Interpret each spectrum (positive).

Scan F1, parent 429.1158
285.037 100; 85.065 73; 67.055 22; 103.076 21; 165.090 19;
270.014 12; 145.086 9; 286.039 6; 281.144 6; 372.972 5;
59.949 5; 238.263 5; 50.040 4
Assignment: Low-mass fragments fit 145.086 C7H13O3+, 103.076 C5H11O2+, 85.065 C5H9O+, 67.055 C5H7+. Formula: undetermined. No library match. Retention time: 3.9 min.

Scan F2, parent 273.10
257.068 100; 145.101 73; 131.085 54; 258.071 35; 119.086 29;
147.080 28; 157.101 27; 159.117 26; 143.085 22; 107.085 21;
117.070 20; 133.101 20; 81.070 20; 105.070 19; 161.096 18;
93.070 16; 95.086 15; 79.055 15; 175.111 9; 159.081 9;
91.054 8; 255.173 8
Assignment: Low-mass fragments fit 157.101 C12H13+, 143.085 C11H11+, 133.101 C10H13+, 131.085 C10H11+, 119.086 C9H11+, 117.070 C9H9+, 107.085 C8H11+, 105.070 C8H9+, 95.086 C7H11+, 93.070 C7H9+, 91.054 C7H7+, 81.070 C6H9+, 79.055 C6H7+. Formula: undetermined. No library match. Retention time: 4.1 min.

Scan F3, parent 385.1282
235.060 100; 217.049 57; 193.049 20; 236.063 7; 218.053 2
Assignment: Formula: undetermined. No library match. Retention time: 4.2 min.

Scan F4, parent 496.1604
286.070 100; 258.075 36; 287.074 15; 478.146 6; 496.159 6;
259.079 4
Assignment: Formula: undetermined. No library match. Retention time: 4.4 min.

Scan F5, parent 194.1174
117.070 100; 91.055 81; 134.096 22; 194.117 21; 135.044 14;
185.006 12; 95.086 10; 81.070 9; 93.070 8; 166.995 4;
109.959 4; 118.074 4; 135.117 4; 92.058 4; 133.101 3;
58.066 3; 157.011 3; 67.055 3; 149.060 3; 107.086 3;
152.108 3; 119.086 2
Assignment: Low-mass fragments fit 134.096 C9H12N+, 117.070 C9H9+, 95.086 C7H11+, 93.070 C7H9+, 91.055 C7H7+, 81.070 C6H9+. Formula: undetermined. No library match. Retention time: 4.7 min.

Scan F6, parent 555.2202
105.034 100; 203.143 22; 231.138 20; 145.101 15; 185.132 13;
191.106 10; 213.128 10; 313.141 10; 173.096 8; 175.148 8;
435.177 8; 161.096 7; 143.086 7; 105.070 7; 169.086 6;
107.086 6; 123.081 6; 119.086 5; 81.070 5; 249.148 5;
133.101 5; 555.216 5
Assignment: Low-mass fragments fit 145.101 C11H13+, 143.086 C11H11+, 123.081 C8H11O+, 119.086 C9H11+, 107.086 C8H11+, 105.070 C8H9+, 81.070 C6H9+. Formula: undetermined. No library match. Retention time: 4.9 min.

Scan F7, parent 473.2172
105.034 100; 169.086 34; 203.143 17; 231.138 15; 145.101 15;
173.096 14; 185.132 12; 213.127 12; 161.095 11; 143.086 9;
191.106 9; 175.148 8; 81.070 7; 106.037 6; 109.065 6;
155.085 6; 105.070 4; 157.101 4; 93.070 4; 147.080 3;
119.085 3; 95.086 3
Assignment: Low-mass fragments fit 145.101 C11H13+, 143.086 C11H11+, 109.065 C7H9O+, 81.070 C6H9+. Formula: undetermined. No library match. Retention time: 4.9 min.

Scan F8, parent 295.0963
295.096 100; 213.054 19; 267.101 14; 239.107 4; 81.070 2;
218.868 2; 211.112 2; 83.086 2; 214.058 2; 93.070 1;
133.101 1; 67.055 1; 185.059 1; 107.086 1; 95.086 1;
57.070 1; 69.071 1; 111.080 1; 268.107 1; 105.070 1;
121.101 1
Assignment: Low-mass fragments fit 93.070 C7H9+, 83.086 C6H11+, 81.070 C6H9+. Formula: undetermined. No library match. Retention time: 5.0 min.

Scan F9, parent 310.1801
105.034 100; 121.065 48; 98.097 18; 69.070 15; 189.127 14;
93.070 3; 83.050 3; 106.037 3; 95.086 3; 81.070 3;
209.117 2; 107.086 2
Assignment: Low-mass fragments fit 121.065 C8H9O+, 98.097 C6H12N+, 69.070 C5H9+. Formula: undetermined. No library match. Retention time: 5.2 min.

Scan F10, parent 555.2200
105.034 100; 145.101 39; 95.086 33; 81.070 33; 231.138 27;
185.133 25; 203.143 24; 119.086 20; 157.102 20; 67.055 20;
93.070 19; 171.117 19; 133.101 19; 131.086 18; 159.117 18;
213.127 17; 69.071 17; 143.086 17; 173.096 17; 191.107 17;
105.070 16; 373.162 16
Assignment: Low-mass fragments fit 171.117 C13H15+, 159.117 C12H15+, 157.102 C12H13+, 145.101 C11H13+, 143.086 C11H11+, 133.101 C10H13+, 131.086 C10H11+, 119.086 C9H11+, 105.070 C8H9+, 95.086 C7H11+, 93.070 C7H9+, 81.070 C6H9+, 69.071 C5H9+, 67.055 C5H7+. Formula: undetermined. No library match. Retention time: 5.4 min.

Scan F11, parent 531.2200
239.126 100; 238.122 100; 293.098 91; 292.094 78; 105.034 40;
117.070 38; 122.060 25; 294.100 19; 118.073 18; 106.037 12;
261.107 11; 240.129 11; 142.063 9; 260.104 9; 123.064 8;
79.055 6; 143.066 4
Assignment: Low-mass fragments fit 122.060 C7H8NO+, 117.070 C9H9+, 79.055 C6H7+. Formula: undetermined. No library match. Retention time: 5.4 min.

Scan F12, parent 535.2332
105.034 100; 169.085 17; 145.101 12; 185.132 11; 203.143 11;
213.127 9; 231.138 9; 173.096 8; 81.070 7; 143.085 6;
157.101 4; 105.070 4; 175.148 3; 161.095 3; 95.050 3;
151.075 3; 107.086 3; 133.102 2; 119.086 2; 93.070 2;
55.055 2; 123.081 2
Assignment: Low-mass fragments fit 145.101 C11H13+, 143.085 C11H11+, 81.070 C6H9+. Formula: undetermined. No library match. Retention time: 5.7 min.

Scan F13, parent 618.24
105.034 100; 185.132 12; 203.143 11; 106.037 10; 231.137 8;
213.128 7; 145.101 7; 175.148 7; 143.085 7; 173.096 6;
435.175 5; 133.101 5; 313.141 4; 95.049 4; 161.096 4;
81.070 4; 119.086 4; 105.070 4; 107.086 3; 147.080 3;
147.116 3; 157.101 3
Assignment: Low-mass fragments fit 145.101 C11H13+, 143.085 C11H11+. Formula: undetermined. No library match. Retention time: 5.7 min.

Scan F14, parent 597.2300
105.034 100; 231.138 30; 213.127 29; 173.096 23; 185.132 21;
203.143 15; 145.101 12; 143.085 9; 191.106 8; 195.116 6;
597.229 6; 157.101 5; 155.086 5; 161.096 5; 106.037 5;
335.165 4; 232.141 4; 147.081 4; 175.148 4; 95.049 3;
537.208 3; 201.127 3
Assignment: Low-mass fragments fit 157.101 C12H13+, 155.086 C12H11+, 145.101 C11H13+, 143.085 C11H11+. Formula: undetermined. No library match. Retention time: 5.7 min.

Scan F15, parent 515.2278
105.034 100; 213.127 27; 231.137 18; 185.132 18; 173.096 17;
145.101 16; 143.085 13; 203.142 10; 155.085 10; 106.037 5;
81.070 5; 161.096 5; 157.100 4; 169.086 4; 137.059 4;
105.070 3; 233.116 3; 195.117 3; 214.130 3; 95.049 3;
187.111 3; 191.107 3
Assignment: Low-mass fragments fit 145.101 C11H13+, 143.085 C11H11+. Formula: undetermined. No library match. Retention time: 5.7 min.

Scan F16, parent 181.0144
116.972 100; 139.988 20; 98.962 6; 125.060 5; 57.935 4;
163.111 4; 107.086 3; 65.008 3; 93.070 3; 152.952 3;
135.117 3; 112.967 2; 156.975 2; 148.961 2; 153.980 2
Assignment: Likely inorganic or metal-containing ion. Confidence 0.80. Retention time: 6.2 min.

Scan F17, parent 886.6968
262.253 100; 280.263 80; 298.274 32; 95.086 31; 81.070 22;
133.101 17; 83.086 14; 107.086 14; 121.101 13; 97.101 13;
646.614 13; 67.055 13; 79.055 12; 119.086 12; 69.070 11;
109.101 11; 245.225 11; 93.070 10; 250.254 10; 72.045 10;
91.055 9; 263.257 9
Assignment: Low-mass fragments fit 133.101 C10H13+, 121.101 C9H13+, 119.086 C9H11+, 109.101 C8H13+, 107.086 C8H11+, 97.101 C7H13+, 95.086 C7H11+, 93.070 C7H9+, 91.055 C7H7+, 83.086 C6H11+, 81.070 C6H9+, 79.055 C6H7+, 72.045 C3H6NO+, 69.070 C5H9+, 67.055 C5H7+. Formula: undetermined. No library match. Retention time: 7.7 min.

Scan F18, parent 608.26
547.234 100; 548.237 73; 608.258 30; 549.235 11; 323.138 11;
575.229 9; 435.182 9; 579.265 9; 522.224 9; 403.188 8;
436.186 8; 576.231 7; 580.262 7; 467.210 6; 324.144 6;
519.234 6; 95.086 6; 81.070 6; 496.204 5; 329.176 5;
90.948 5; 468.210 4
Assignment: Low-mass fragments fit 95.086 C7H11+, 81.070 C6H9+. Formula: undetermined. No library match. Retention time: 7.8 min.

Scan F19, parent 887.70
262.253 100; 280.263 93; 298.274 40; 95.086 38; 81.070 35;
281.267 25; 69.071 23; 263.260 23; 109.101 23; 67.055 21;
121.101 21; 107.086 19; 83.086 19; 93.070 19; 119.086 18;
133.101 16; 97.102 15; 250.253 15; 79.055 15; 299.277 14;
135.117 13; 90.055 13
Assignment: Low-mass fragments fit 135.117 C10H15+, 133.101 C10H13+, 121.101 C9H13+, 119.086 C9H11+, 109.101 C8H13+, 107.086 C8H11+, 97.102 C7H13+, 95.086 C7H11+, 93.070 C7H9+, 90.055 C3H8NO2+, 83.086 C6H11+, 81.070 C6H9+, 79.055 C6H7+, 69.071 C5H9+, 67.055 C5H7+. Formula: undetermined. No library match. Retention time: 8.0 min.

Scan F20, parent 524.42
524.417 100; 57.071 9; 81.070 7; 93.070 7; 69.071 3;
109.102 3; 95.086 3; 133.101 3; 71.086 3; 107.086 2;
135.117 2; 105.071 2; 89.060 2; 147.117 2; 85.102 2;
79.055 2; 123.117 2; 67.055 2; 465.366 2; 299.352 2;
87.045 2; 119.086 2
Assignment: Low-mass fragments fit 147.117 C11H15+, 135.117 C10H15+, 133.101 C10H13+, 123.117 C9H15+, 119.086 C9H11+, 109.102 C8H13+, 107.086 C8H11+, 95.086 C7H11+, 93.070 C7H9+, 89.060 C4H9O2+, 81.070 C6H9+, 79.055 C6H7+, 69.071 C5H9+. Formula: undetermined. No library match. Retention time: 8.0 min.

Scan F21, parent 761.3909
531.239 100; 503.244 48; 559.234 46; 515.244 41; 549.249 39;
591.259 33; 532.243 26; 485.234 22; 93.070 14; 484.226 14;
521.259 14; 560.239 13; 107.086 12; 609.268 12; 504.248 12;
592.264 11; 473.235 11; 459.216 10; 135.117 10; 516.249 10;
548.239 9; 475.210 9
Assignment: Low-mass fragments fit 135.117 C10H15+, 107.086 C8H11+, 93.070 C7H9+. Formula: undetermined. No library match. Retention time: 8.3 min.

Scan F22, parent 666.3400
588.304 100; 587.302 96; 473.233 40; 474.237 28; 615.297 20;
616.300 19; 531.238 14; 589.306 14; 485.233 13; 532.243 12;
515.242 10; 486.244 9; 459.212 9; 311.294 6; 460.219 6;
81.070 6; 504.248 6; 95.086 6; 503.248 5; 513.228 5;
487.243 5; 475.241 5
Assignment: Low-mass fragments fit 95.086 C7H11+, 81.070 C6H9+. Formula: undetermined. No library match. Retention time: 8.4 min.

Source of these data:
Species: Euphorbiaceae
Mass spectrometer: Q-Exactive Plus
Preparation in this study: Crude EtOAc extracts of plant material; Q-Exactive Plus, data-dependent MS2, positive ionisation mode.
Method: Q-Exactive Plus, ddMS2, positive mode
Extract: ethyl acetate
Material: plant crude extract
Setting: New Caledonia
Project: New Caledonian Euphorbiaceae part1
Tags: euphorbiaceae, new-caledonia
Repository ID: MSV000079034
